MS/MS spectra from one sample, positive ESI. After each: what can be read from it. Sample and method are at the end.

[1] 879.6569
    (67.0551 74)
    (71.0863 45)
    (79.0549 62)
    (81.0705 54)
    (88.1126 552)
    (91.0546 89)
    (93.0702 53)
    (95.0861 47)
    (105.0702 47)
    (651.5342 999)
Low-mass fragments fit 93.0702 C7H9+, 91.0546 C7H7+, 88.1126 C5H14N+, 81.0705 C6H9+, 79.0549 C6H7+, 67.0551 C5H7+. RT 9.2 min. Collision energy 40.

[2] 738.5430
    (55.0551 95) [C4H7+]
    (67.0550 359) [C5H7+]
    (69.0707 107) [C5H9+]
    (79.0547 291) [C6H7+]
    (81.0706 252) [C6H9+]
    (83.0863 78) [C6H11+]
    (91.0546 314) [C7H7+]
    (93.0702 220) [C7H9+]
    (95.0860 119) [C7H11+]
    (105.0703 155) [C8H9+]
    (117.0699 72) [C9H9+]
    (119.0856 140) [C9H11+]
    (121.1014 111) [C9H13+]
    (129.0549 67) [C6H9O3+]
    (131.0855 84) [C10H11+]
    (133.1013 61) [C10H13+]
    (184.0735 98) [C5H15NO4P+]
    (269.2263 67) [C20H29+]
    (280.2997 133) [C19H38N+]
    (293.2837 64) [C20H37O+]
    (361.2726 999)
    (378.2756 381) [C23H38O4+•]
The ion is C42H77NO7P+. Likely class: Glycerophospholipids. RT 9.2 min. Collision energy 40.

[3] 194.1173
    (58.0659 167) [C3H8N+ (C8H8O2 lost)]
    (107.0496 152) [C7H7O+ (C4H9NO lost)]
    (133.0645 40) [C9H9O+ (C2H7NO lost)]
    (135.0440 795) [C8H7O2+ (C3H9N lost)]
    (146.1675 41)
    (148.1115 35)
    (152.0705 58) [C8H10NO2+ (C3H6 lost)]
    (176.1065 70)
    (188.0530 44)
    (194.1172 999) [C11H16NO2+ (precursor)]
[M]+ of C11H16NO2; best candidate, uncertain: (4-carboxyphenyl)methyl-trimethylazanium, C[N+](C)(C)Cc1ccc(C(=O)O)cc1. RT 9.3 min. Collision energy 40.
Structure candidates for C11H16NO2 [M]+, most likely first: (4-carboxyphenyl)methyl-trimethylazanium, C[N+](C)(C)Cc1ccc(C(=O)O)cc1 56%; (3-carboxyphenyl)methyl-trimethylazanium, C[N+](C)(C)Cc1cccc(C(=O)O)c1 6%; not listed 38%

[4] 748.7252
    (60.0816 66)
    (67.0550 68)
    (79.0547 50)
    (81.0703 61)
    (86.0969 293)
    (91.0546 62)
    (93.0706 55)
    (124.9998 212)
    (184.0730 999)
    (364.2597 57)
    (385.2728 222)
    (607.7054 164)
Low-mass fragments fit 93.0706 C7H9+, 91.0546 C7H7+, 86.0969 C5H12N+, 81.0703 C6H9+, 79.0547 C6H7+, 67.0550 C5H7+, 60.0816 C3H10N+. The spectrum may be mixed. RT 9.3 min. Collision energy 40.

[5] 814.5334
    (60.0816 72) [C3H10N+]
    (71.0736 43)
    (86.0969 394) [C5H12N+]
    (87.1002 134)
    (98.9844 60)
    (120.9661 104)
    (124.9998 279)
    (126.0031 42)
    (127.0039 88)
    (164.0079 108) [C2H8NNaO4P+]
    (184.0730 999)
    (185.0766 400)
    (186.0773 388) [C8H12NO4+]
    (187.0809 73)
    (673.5153 125)
    (771.4958 55) [C43H73NaO8P+ (C2H5N lost)]
Ion formula probably C45H78NNaO8P+. The spectrum may be mixed. RT 9.3 min. Collision energy 40.

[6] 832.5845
    (60.0815 46) [C3H10N+]
    (67.0549 85) [C5H7+]
    (71.0735 107)
    (81.0703 55) [C6H9+]
    (86.0969 673) [C5H12N+]
    (91.0547 87) [C7H7+]
    (95.0857 55) [C7H11+]
    (98.9846 40)
    (105.0701 40) [C8H9+]
    (124.9998 230)
    (146.9814 280) [C2H5NaO4P+]
    (184.0730 999)
    (649.5151 411)
    (773.5059 230)
    (832.5842 220) [C46H84NNaO8P+ (precursor)]
Ion formula probably C46H84NNaO8P+. Likely class: Glycerophospholipids. RT 9.3 min. Collision energy 40.

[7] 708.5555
    (55.0550 194) [C4H7+]
    (57.0706 373) [C4H9+]
    (67.0551 600) [C5H7+]
    (79.0548 515) [C6H7+]
    (81.0706 676) [C6H9+]
    (91.0546 509) [C7H7+]
    (93.0703 556) [C7H9+]
    (95.0859 466) [C7H11+]
    (105.0702 235) [C8H9+]
    (107.0856 316) [C8H11+]
    (117.0700 192) [C9H9+]
    (121.1014 237) [C9H13+]
    (131.0854 304) [C10H11+]
    (327.0769 831)
    (363.2885 999) [C23H39O3+]
    (383.1421 544)
    (385.2726 326) [C25H37O3+]
    (439.2025 879)
    (495.2652 854)
    (551.3246 344)
    (607.3890 702)
    (663.4515 712)
Ion formula probably C45H74NO5+. RT 9.3 min. Collision energy 40.

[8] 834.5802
    (60.0816 51) [C3H10N+]
    (86.0969 284) [C5H12N+]
    (124.9998 198) [C2H6O4P+]
    (184.0730 999) [C5H15NO4P+]
A weak lead: PC 36:2;O3, C44H84NO11P, [M+H]+. The spectrum may be mixed. RT 9.3 min. Collision energy 40.

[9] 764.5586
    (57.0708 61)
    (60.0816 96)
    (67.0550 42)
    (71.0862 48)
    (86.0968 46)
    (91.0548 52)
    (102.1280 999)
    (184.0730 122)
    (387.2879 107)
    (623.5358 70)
Low-mass fragments fit 102.1280 C6H16N+, 91.0548 C7H7+, 60.0816 C3H10N+, 57.0708 C4H9+. The spectrum may be mixed. RT 9.4 min. Collision energy 40.

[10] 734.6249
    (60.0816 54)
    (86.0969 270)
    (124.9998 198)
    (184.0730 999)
[M+H]+ of SM 36:0;O2, C41H85N2O6P. What was isolated is the M+1 isotope of that ion. The spectrum may be mixed. RT 9.3 min. Collision energy 40.

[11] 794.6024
    (57.0707 157) [C4H9+]
    (67.0550 212) [C5H7+]
    (69.0706 60) [C5H9+]
    (71.0862 90) [C5H11+]
    (79.0548 157) [C6H7+]
    (81.0704 156) [C6H9+]
    (83.0861 40) [C6H11+]
    (85.1017 43) [C6H13+]
    (86.0970 46) [C5H12N+]
    (91.0547 222) [C7H7+]
    (92.0579 67)
    (93.0703 105) [C7H9+]
    (95.0859 120) [C7H11+]
    (105.0701 91) [C8H9+]
    (109.1015 50) [C8H13+]
    (117.0701 69) [C9H9+]
    (119.0856 50) [C9H11+]
    (131.0854 55) [C10H11+]
    (184.0730 187) [C5H15NO4P+]
    (651.5333 71)
    (652.5360 110)
    (653.5409 999)
Probably PC O-38:5, C46H84NO7P, as [M+H]+. A better scan would help confirm this. The spectrum may be mixed. RT 9.3 min. Collision energy 40.

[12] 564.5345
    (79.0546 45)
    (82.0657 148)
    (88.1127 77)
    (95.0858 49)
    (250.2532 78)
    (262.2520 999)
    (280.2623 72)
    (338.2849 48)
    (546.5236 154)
The ion is C36H70NO3+. RT 9.3 min. Collision energy 40.

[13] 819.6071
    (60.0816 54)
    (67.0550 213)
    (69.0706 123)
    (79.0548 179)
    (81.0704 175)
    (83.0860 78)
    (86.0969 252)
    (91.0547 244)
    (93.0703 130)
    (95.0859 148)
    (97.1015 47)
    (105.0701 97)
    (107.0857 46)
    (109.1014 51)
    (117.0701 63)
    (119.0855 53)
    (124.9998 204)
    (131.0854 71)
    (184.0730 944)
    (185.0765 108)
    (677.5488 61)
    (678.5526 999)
Probably PC O-40:7, C48H84NO7P, as [M+H]+. What was isolated is the M+1 isotope of that ion. The spectrum may be mixed. RT 9.3 min. Collision energy 40.

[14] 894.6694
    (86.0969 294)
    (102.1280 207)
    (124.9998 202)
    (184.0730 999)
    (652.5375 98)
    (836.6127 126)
Low-mass fragments fit 102.1280 C6H16N+, 86.0969 C5H12N+. RT 9.3 min. Collision energy 40.

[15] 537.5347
    (57.0707 46) [C4H9+]
    (281.2945 305) [C18H37N2+]
    (282.2784 999) [C18H36NO+]
    (299.3051 252) [C18H39N2O+]
    (537.5347 113) [C34H69N2O2+ (precursor)]
[M+H]+ of C34H68N2O2; a weak lead is N-[2-(hexadecanoylamino)ethyl]hexadecanamide, CCCCCCCCCCCCCCCC(=O)NCCNC(=O)CCCCCCCCCCCCCCC or something close to it. Likely class: Fatty Acyls. RT 9.3 min. Collision energy 40.
Structure candidates for C34H68N2O2 [M+H]+, most likely first: N-[2-(hexadecanoylamino)ethyl]hexadecanamide, CCCCCCCCCCCCCCCC(=O)NCCNC(=O)CCCCCCCCCCCCCCC 47%; 2-hexyl-N-[2-(2-hexyldecanoylamino)ethyl]decanamide, CCCCCCCCC(CCCCCC)C(=O)NCCNC(=O)C(CCCCCC)CCCCCCCC 4%; not listed 49%

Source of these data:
Source: Mus musculus
MS platform: Thermo Q Exactive Plus Orbitrap
Run details: method: positive ion mode, reversed phase C18; material: heart; treatment: transverse aortic constriction; time: 3 days post-surgery; genotype: Fgf21 floxed control (wild type); sample source: Heart
Data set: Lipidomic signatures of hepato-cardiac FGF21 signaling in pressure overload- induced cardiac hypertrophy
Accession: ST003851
